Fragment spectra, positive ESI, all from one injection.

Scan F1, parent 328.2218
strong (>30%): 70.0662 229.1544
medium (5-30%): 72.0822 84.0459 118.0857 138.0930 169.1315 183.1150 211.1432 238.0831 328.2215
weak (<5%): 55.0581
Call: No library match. No confident formula. Fragments with one fitting formula: 118.0857 C5H12NO2+, 70.0662 C4H8N+. Often a marker: 70.0662 (proline immonium); isomers are possible. Elutes at 6.9 min.

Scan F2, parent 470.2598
strong (>30%): 86.0971 [C5H12N+] 130.0492 [C5H8NO3+] 147.0764 [C5H11N2O3+] 260.1609 [C11H22N3O4+]
medium (5-30%): 72.0829 84.0465 91.0540 [C7H7+] 101.0716 [C4H9N2O+] 129.1044 162.0542 183.0881 [C7H11N4O2+] 183.1158 [C14H15+] 226.1073 [C11H16NO4+] 227.0913 [C11H15O5+] 227.1898 243.1441 [C10H19N4O3+] 244.1328 [C15H18NO2+] 338.1366 355.2410 434.1428 452.2369 470.2641 [precursor]
weak (<5%): 56.0518 122.0321
Call: Ion C21H36N5O7+, likely [M+H]+ of C21H35N5O7; structure open. Likely class: Polypeptides. (p = 0.89). Elutes at 6.9 min.

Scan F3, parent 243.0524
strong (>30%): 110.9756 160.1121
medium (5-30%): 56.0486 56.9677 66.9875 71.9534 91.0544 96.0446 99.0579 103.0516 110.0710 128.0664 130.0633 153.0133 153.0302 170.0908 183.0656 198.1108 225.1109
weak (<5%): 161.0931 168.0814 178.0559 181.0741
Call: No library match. No confident formula. Fragments with one fitting formula: 110.0710 C5H8N3+, 91.0544 C7H7+, 56.0486 C3H6N+. Elutes at 6.9 min.

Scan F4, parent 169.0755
strong (>30%): 115.0551 [C9H7+] 169.0762 [precursor]
medium (5-30%): 89.0396 [C7H5+] 116.0508 140.0490 [C10H6N+] 141.0571 [C10H7N+•] 142.0652 [C10H8N+] 167.0598
weak (<5%): 63.0248 65.0396 [C5H5+]
Call: Likely 5-Carboline, c1ccc2c(c1)[nH]c1ccncc12 or a close isomer (C11H8N2, [M+H]+). Likely class: Indoles and derivatives. (p = 0.73). Elutes at 6.9 min.
Structure candidates for C11H8N2 [M+H]+, most likely first: Norharman, c1ccc2c(c1)[nH]c1cnccc12: 0.30; 5-Carboline, c1ccc2c(c1)[nH]c1ccncc12: 0.05; not listed: 0.65

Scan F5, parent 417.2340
strong (>30%): 86.0965 [C5H12N+] 141.0660 [C6H9N2O2+] 143.1165 193.0097 [C4H5N2O7+] 247.1338 [C15H19O3+] 286.1440 [C17H20NO3+] 297.1031 357.1222
medium (5-30%): 72.0784 72.0866 84.0454 [C4H6NO+] 102.0553 [C4H8NO2+] 124.0419 159.0719 171.1268 187.0705 [C7H11N2O4+] 231.1682 231.1806 [C10H23N4O2+] 258.1400 265.1147 [C8H17N4O6+] 304.1490 [C12H22N3O6+] 307.0837 325.0730 325.0926 399.1715
weak (<5%): 171.1037
Call: Tentative composition C18H33N4O7+. (p = 0.57). Elutes at 6.9 min.

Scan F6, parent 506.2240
strong (>30%): 84.0476 120.0774 [C3H10N3O2+] 136.0763 [C8H10NO+] 240.0921 [C19H12+•] 324.1131 [C18H16N2O4+•] 341.1480 374.0841 [C16H14N4O7+•] 425.1899 [C20H29N2O8+] 471.1592 488.2187 506.2259 [precursor]
medium (5-30%): 74.0594 [C3H8NO+] 86.1001 129.0617 129.0734 152.0699 [C8H10NO2+] 163.0370 [C7H5N3O2+•] 163.0766 [C10H11O2+] 166.0854 167.0796 173.0906 193.0965 [C10H13N2O2+] 212.0988 221.1288 [C12H17N2O2+] 231.1120 267.1273 267.1465 [C12H19N4O3+] 279.1213 298.1087 [C17H16NO4+] 331.1622 [C13H23N4O6+] 374.1518 [C22H20N3O3+] 460.1418 462.1283 471.1950 488.1977 488.2427
Call: Tentative composition C23H32N5O8+. (p = 0.54). Elutes at 6.9 min.

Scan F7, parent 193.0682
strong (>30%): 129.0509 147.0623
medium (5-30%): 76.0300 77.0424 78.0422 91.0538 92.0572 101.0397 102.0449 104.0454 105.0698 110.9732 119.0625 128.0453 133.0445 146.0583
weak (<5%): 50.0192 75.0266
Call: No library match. No confident formula. Mass differences fit CH2O2 to 147.0623. Fragments with one fitting formula: 105.0698 C8H9+, 101.0397 C8H5+, 91.0538 C7H7+. Elutes at 7.0 min.

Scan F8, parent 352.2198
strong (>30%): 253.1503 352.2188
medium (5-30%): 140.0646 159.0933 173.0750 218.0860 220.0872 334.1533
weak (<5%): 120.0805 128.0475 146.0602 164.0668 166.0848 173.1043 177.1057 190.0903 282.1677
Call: Composition C16H31N3NaO4+; not identified further. Another ion of the same compound would help confirm this. Elutes at 7.0 min.

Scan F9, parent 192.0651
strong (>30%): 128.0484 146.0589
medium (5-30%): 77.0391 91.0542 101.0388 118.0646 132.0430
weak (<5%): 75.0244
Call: Tentative composition C10H10NO3+. The call may need more than this one scan. Elutes at 7.0 min.

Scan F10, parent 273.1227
strong (>30%): 195.0919 [C13H11N2+]
medium (5-30%): 115.0532 167.0633 255.1147 [C15H15N2O2+] 273.1200
weak (<5%): 140.0488 [C10H6N+] 206.0865
Call: Tentative composition C15H17N2O3+. The call may need more than this one scan. (p = 0.74). Elutes at 7.0 min.

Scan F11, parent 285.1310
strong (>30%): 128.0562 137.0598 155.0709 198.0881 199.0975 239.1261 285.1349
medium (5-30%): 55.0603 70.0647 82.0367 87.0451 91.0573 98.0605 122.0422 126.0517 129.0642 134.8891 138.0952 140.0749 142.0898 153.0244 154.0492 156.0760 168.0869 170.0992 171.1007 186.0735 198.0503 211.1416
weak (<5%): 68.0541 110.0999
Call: Composition C17H18NO3+; not identified further. What was isolated is the M+1 isotope of that ion. Elutes at 7.0 min.

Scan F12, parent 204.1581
strong (>30%): 86.0977 [C5H12N+] 148.0750
medium (5-30%): 55.0561 77.0393 [C6H5+] 91.0527 101.0588 [C5H9O2+] 104.0555 105.0576 120.0776 132.0972 160.1057 174.0909 186.1225
weak (<5%): 80.0538 103.0537 [C8H7+] 129.0627 130.0586 146.0979 188.1062
Call: Ion C10H22NO3+, likely [M+H]+ of C10H21NO3; structure open. Likely class: Carboxylic acids and derivatives. (p = 0.85). Elutes at 7.0 min.
Structure candidates for C10H21NO3 [M+H]+, most likely first: CC(C)CC(NC(C)(C)CO)C(=O)O (in silico): 0.15; 4-hydroxybutyl 2-amino-4-methylpentanoate, CC(C)CC(N)C(=O)OCCCCO: 0.04; not listed: 0.81

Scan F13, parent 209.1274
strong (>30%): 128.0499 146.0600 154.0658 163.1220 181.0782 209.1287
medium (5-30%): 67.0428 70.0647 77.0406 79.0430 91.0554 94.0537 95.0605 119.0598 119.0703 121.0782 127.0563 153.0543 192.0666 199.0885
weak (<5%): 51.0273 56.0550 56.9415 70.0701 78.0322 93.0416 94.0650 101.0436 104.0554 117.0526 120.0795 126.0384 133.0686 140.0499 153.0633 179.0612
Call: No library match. No confident formula. Mass differences fit CH2O2 to 163.1220. Fragments with one fitting formula: 95.0605 C5H7N2+, 70.0647 C4H8N+. Often a marker: 70.0647 (proline immonium); isomers are possible. Elutes at 7.0 min.

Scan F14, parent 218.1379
strong (>30%): 69.0713 98.0973 [C6H12N+] 144.1028 [C7H14NO2+]
medium (5-30%): 56.0518 70.0669 76.0408 116.9909 144.1389 [C8H18NO+] 200.1287 [C10H18NO3+]
weak (<5%): 131.0008
Call: Tentative composition C10H20NO4+. The call may need more than this one scan. (p = 0.65). Elutes at 7.0 min.

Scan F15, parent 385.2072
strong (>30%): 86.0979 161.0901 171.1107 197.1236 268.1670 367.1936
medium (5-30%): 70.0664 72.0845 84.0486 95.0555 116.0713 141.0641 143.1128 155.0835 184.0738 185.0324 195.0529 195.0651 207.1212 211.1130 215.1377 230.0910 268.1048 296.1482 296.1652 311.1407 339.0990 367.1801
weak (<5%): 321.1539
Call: Tentative composition C17H29N4O6+. Elutes at 7.0 min.

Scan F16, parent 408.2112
strong (>30%): 120.0814 [C8H10N+] 233.1669 261.1517 [C19H19N+•]
medium (5-30%): 86.0992 103.0571 126.0914 [C7H12NO+] 130.0498 [C5H8NO3+] 136.0675 146.0630 148.0574 156.0801 [C11H10N+] 184.0119 192.0959 197.1251 219.0375 225.1156 [C15H15NO+•] 230.0151 276.1458 [C12H22NO6+] 298.1053 [C12H16N3O6+] 390.2153 408.2094 [precursor]
weak (<5%): 84.0475 195.1131 [C10H15N2O2+] 229.9936 230.0878
Call: Ion C20H30N3O6+, likely [M+H]+ of C20H29N3O6; structure open. This scan alone may not settle the call. (p = 0.90). Elutes at 7.0 min.
Structure candidates for C20H29N3O6 [M+H]+, most likely first: Phe-Leu-Glu, CC(C)CC(NC(=O)C(N)Cc1ccccc1)C(=O)NC(CCC(=O)O)C(=O)O: 0.17; Leu-Phe-Glu, CC(C)CC(N)C(=O)NC(Cc1ccccc1)C(=O)NC(CCC(=O)O)C(=O)O: 0.07; Phe-Ile-Glu, CCC(C)C(NC(=O)C(N)Cc1ccccc1)C(=O)NC(CCC(=O)O)C(=O)O: 0.04; not listed: 0.72

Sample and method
Source given for the study: vinegar
Mass spectrometer: Agilent 5977B,  TripleTOF5600
Material: commercial vinegar
Dataset: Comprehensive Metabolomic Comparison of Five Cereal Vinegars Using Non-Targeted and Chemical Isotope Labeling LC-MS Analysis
Tags: GC-MS, LC-MS
Accession: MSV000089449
